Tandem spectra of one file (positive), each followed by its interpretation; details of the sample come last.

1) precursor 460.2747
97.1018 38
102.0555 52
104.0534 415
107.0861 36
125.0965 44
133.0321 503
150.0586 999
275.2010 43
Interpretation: Best ion formula, uncertain: C23H42NO6S+. A better scan would help confirm this. Eluted at 293 s.
Annotated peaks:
  275.2010 C18H27O2+
  150.0586 C5H12NO2S+
  133.0321 C5H9O2S+
  125.0965 C8H13O+
  104.0534 C4H10NS+
  102.0555 C4H8NO2+

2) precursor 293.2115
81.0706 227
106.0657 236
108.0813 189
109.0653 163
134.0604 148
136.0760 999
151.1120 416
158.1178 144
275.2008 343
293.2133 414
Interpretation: Ion formula C18H29O3+; adduct and structure open. Eluted at 298 s.

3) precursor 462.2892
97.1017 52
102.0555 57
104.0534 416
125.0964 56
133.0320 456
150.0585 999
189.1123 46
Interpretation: Best ion formula, uncertain: C23H44NO6S+. Eluted at 302 s.
Annotated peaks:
  189.1123 C9H17O4+
  150.0585 C5H12NO2S+
  133.0320 C5H9O2S+
  125.0964 C8H13O+
  104.0534 C4H10NS+
  102.0555 C4H8NO2+
  97.1017 C7H13+

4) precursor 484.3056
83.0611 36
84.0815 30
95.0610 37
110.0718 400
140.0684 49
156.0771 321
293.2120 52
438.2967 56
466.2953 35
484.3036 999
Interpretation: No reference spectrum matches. Formula: undetermined. Fragments with one fitting formula: 95.0610 C5H7N2+, 84.0815 C5H10N+, 83.0611 C4H7N2+. Eluted at 291 s.

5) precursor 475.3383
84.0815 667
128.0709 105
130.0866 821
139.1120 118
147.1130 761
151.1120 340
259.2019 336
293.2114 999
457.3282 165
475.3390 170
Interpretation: Best ion formula, uncertain: C24H47N2O7+. Eluted at 297 s.
Annotated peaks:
  475.3390 precursor
  457.3282 C24H45N2O6+
  259.2019 C13H27N2O3+
  151.1120 C10H15O+
  147.1130 C6H15N2O2+
  139.1120 C9H15O+
  130.0866 C6H12NO2+
  128.0709 C6H10NO2+
  84.0815 C5H10N+

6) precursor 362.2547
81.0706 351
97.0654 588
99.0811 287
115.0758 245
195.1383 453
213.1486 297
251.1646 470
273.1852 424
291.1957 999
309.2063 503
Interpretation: Tentatively delta14-9-PhytoF, CCC(O)C=CC(O)C1CC(O)C(CCCCCCCC(=O)O)O1 or a related isomer (C18H32O6, [M+NH4]+). Eluted at 296 s.
Chance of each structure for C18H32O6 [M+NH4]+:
  delta10-13-PhytoF, CCC1OC(C(O)C=CC(O)CCCCCCCC(=O)O)CC1O, p=6%
  delta14-10-PhytoF, CCC(O)C=CC1OC(C(O)CCCCCCCC(=O)O)CC1O, p=6%
  delta14-9-PhytoF, CCC(O)C=CC(O)C1CC(O)C(CCCCCCCC(=O)O)O1, p=5%
  FA 18:2+4O, CCC(O)C1CC(O)C(C=CC(O)CCCCCCCC(=O)O)O1, p=4%
  other, p=79%
Annotated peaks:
  309.2063 C18H29O4+
  291.1957 C18H27O3+
  273.1852 C18H25O2+
  251.1646 C15H23O3+
  213.1486 C12H21O3+
  195.1383 C12H19O2+
  115.0758 C6H11O2+
  99.0811 C6H11O+
  97.0654 C6H9O+
  81.0706 C6H9+

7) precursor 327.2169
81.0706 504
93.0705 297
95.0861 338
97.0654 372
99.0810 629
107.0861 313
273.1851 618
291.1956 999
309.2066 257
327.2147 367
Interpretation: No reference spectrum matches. Formula: undetermined. Mass differences fit H2O to 309.2066, 2 H2O to 291.1956, 3 H2O to 273.1851. Fragments with one fitting formula: 107.0861 C8H11+, 99.0810 C6H11O+, 97.0654 C6H9O+, 95.0861 C7H11+, 93.0705 C7H9+, 81.0706 C6H9+. Eluted at 297 s.

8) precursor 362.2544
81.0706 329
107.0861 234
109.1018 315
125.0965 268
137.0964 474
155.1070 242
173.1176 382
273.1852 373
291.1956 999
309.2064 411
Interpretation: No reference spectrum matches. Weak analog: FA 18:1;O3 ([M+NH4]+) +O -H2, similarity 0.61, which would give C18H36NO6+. Tentative formulas, best first: C18H36NO6+ (100% of fragment height). Assuming C18H36NO6+: peaks explained: 309.2064 C18H29O4+, 291.1956 C18H27O3+, 273.1852 C18H25O2+, 173.1176 C9H17O3+, 155.1070 C9H15O2+, 137.0964 C9H13O+, 125.0965 C8H13O+, 109.1018 C8H13+, 107.0861 C8H11+, 81.0706 C6H9+. Eluted at 303 s.

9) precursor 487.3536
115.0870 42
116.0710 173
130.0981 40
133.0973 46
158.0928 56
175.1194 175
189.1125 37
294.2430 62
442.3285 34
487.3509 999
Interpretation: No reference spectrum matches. Formula: undetermined. Fragments with one fitting formula: 133.0973 C5H13N2O2+, 116.0710 C5H10NO2+, 115.0870 C5H11N2O+. Eluted at 308 s.

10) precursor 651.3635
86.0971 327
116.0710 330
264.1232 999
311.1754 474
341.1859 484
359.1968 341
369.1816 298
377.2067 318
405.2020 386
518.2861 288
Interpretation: Likely formula C32H50N4O10 ([M+H]+, ion C32H51N4O10+). Likely class: Carboxylic acids and derivatives. Eluted at 292 s.
Annotated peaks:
  518.2861 C27H40N3O7+
  405.2020 C21H29N2O6+
  377.2067 C20H29N2O5+
  369.1816 C21H25N2O4+
  359.1968 C20H27N2O4+
  341.1859 C20H25N2O3+
  311.1754 C19H23N2O2+
  264.1232 C14H18NO4+
  116.0710 C5H10NO2+
  86.0971 C5H12N+

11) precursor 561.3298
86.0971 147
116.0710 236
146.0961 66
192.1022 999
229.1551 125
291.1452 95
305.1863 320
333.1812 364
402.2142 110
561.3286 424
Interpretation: Best ion formula, uncertain: C29H45N4O7+. Eluted at 307 s.
Annotated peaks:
  561.3286 precursor
  402.2142 C22H30N2O5+•
  333.1812 C18H25N2O4+
  305.1863 C17H25N2O3+
  229.1551 C11H21N2O3+
  192.1022 C11H14NO2+
  146.0961 C10H12N+
  116.0710 C5H10NO2+
  86.0971 C5H12N+

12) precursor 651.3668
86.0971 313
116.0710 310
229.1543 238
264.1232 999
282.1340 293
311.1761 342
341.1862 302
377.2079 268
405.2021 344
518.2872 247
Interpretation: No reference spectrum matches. Formula: undetermined. Fragments with one fitting formula: 116.0710 C5H10NO2+, 86.0971 C5H12N+. Eluted at 307 s.

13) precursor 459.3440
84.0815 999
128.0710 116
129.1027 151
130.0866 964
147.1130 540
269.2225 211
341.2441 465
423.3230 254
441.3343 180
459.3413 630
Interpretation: Likely formula C24H46N2O6 ([M+H]+, ion C24H47N2O6+). Eluted at 304 s.
Annotated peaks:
  459.3413 precursor
  441.3343 C24H45N2O5+
  423.3230 C24H43N2O4+
  341.2441 C18H33N2O4+
  269.2225 C15H29N2O2+
  147.1130 C6H15N2O2+
  130.0866 C6H12NO2+
  129.1027 C6H13N2O+
  128.0710 C6H10NO2+
  84.0815 C5H10N+

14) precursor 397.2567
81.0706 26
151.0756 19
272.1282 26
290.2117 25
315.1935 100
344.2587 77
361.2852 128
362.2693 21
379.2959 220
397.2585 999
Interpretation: Best ion formula, uncertain: C20H38NaO6+. Another ion of the same compound would help confirm this. Eluted at 304 s.

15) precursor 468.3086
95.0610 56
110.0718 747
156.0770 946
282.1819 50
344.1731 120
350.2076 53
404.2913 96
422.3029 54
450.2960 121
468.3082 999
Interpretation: Likely formula C24H41N3O6 ([M+H]+, ion C24H42N3O6+). Likely class: Carboxylic acids and derivatives. A better scan would help confirm this. Eluted at 306 s.
Annotated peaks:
  468.3082 precursor
  450.2960 C24H40N3O5+
  422.3029 C23H40N3O4+
  404.2913 C23H38N3O3+
  350.2076 C18H28N3O4+
  282.1819 C14H24N3O3+
  156.0770 C6H10N3O2+
  110.0718 C5H8N3+
  95.0610 C5H7N2+

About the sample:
Organism: Mus musculus
MS platform: Q Exactive
Preparation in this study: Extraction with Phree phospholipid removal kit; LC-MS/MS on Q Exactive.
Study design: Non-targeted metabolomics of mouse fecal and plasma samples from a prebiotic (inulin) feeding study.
Material: feces
Extract: Phree phospholipid removal kit
Treatment: inulin prebiotic
Dataset: Plasma and Fecal Samples
Tags: metabolomics, plasma
Accession: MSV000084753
